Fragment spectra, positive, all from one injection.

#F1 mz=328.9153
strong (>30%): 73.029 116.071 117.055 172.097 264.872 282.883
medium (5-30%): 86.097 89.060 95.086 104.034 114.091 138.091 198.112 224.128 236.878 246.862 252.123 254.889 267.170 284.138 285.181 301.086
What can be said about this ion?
Reads as inorganic or metal-containing ion. A better scan would help confirm this. Confidence 0.78. Elutes at 2.3 min.

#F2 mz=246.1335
strong (>30%): 73.029 [C3H5O2+ (C8H15NO3 lost)] 128.107 [C7H14NO+ (C4H6O4 lost)]
medium (5-30%): 70.066 [C4H8N+ (C7H12O5 lost)] 84.081 [C5H10N+ (C6H10O5 lost)] 86.097 [C5H12N+ (C6H8O5 lost)] 114.092 [C6H12NO+ (C5H8O4 lost)] 128.071 [C6H10NO2+ (C5H10O3 lost)] 156.102 [C8H14NO2+ (C3H6O3 lost)]
weak (<5%): 69.071 74.032 85.065 97.089 99.044 100.076 111.081 120.081 [C8H10N+ (C3H10O5 lost)] 129.111 146.118
What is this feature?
C11H20NO5+; most likely C11H19NO5 as [M+H]+. No structure assigned. Confidence 0.75. Elutes at 2.3 min.

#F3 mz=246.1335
strong (>30%): 73.029 [C3H5O2+ (C8H15NO3 lost)] 128.107 [C7H14NO+ (C4H6O4 lost)]
medium (5-30%): 86.097 [C5H12N+ (C6H8O5 lost)] 105.034 [C7H5O+ (C4H15NO4 lost)] 114.091 [C6H12NO+ (C5H8O4 lost)] 156.102 [C8H14NO2+ (C3H6O3 lost)]
weak (<5%): 69.071 70.066 74.032 84.081 [C5H10N+ (C6H10O5 lost)] 99.044 111.081 114.055 128.071 129.110 131.049 146.117 155.106 172.097 173.060 202.107 203.111
Best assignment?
C11H20NO5+; most likely C11H19NO5 as [M+H]+. No structure assigned. Confidence 0.76. Elutes at 2.4 min.

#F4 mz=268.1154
strong (>30%): 268.115 [C11H19NNaO5+ (precursor)]
medium (5-30%): 71.050 [C4H7O+ (C7H12NNaO4 lost)] 73.029 [C3H5O2+ (C8H14NNaO3 lost)] 84.960 119.049 [C8H7O+ (C3H12NNaO4 lost)] 121.065 [C8H9O+ (C3H10NNaO4 lost)] 207.138 250.105 [C11H17NNaO4+ (H2O lost)]
weak (<5%): 81.070 [C6H9+ (C5H10NNaO5 lost)] 95.086 [C7H11+ (C4H8NNaO5 lost)] 107.086 [C8H11+ (C3H8NNaO5 lost)] 113.060 [C6H9O2+ (C5H10NNaO3 lost)] 121.101 [C9H13+ (C2H6NNaO5 lost)] 133.101 [C10H13+ (CH6NNaO5 lost)] 135.080 [C9H11O+ (C2H8NNaO4 lost)] 137.060 [C8H9O2+ (C3H10NNaO3 lost)] 145.101 [C11H13+ (H6NNaO5 lost)] 149.096 [C10H13O+ (CH6NNaO4 lost)] 189.127 221.153 233.154 249.148
Which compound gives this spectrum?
C11H19NNaO5+; most likely C11H19NO5 as [M+Na]+. No structure assigned. This ion alone may not settle the call. Confidence 0.70. Elutes at 2.4 min.

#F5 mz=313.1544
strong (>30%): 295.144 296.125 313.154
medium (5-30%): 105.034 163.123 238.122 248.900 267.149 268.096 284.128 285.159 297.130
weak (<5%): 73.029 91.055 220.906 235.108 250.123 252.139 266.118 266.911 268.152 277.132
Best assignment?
C18H21N2O3+; most likely C18H20N2O3 as [M+H]+. No structure assigned. Elutes at 2.4 min.

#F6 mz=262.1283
strong (>30%): 73.029 [C3H5O2+ (C8H15NO4 lost)] 172.097 [C8H14NO3+ (C3H6O3 lost)]
medium (5-30%): 55.055 [C4H7+] 83.086 [C6H11+ (C5H9NO6 lost)] 90.019 [C2H4NO3+ (C9H16O3 lost)] 116.034 [C4H6NO3+ (C7H14O3 lost)] 128.107 [C7H14NO+ (C4H6O5 lost)] 140.070 [C7H10NO2+ (C4H10O4 lost)] 173.100 202.107 [C9H16NO4+ (C2H4O2 lost)] 237.908
weak (<5%): 74.032 84.960 86.097 138.055 142.086 156.102 255.918
Identity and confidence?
C11H20NO6+; most likely C11H19NO6 as [M+H]+. No structure assigned. Confidence 0.87. Elutes at 2.4 min.

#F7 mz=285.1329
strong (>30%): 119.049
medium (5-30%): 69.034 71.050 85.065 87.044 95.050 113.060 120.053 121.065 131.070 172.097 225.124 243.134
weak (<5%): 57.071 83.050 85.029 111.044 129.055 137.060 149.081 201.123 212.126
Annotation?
Candidate ion formulas, none certain: C14H21O6+, score 0.58. Top candidate: [M+H]+ of C14H20O6. If C14H21O6+: fragment formulas: 131.070 C6H11O3+, 129.055 C6H9O3+, 121.065 C8H9O+, 119.049 C8H7O+, 113.060 C6H9O2+, 111.044 C6H7O2+, 95.050 C6H7O+, 87.044 C4H7O2+, 85.065 C5H9O+, 85.029 C4H5O2+, 71.050 C4H7O+, 69.034 C4H5O+. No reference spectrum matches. Elutes at 2.4 min.

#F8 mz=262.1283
strong (>30%): 73.029 [C3H5O2+ (C8H15NO4 lost)] 83.086 [C6H11+ (C5H9NO6 lost)] 172.097 [C8H14NO3+ (C3H6O3 lost)]
medium (5-30%): 55.055 [C4H7+] 84.960 90.019 [C2H4NO3+ (C9H16O3 lost)] 116.034 [C4H6NO3+ (C7H14O3 lost)] 173.100 237.908
weak (<5%): 57.071 69.071 74.032 86.097 112.076 125.096 128.107 [C7H14NO+ (C4H6O5 lost)] 140.070 [C7H10NO2+ (C4H10O4 lost)] 202.107 219.898 227.127 239.020 255.918
Annotation?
C11H20NO6+; most likely C11H19NO6 as [M+H]+. No structure assigned. Confidence 0.86. Elutes at 2.5 min.

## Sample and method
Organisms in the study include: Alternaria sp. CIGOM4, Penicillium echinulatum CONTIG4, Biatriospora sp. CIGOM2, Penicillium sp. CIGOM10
MS platform: Q Exactive Plus
Study design: Fungal strains from deep-sea sediments of the Gulf of Mexico were grown on rice medium under different temperature and light conditions (OSMAC) to explore chemical diversity and antimicrobial potential. Extracts were profiled by LC-MS/MS and molecular networking.
Material: fungal solid rice culture extract
Extract: methanol-chloroform 1:1, defatted with hexane
Data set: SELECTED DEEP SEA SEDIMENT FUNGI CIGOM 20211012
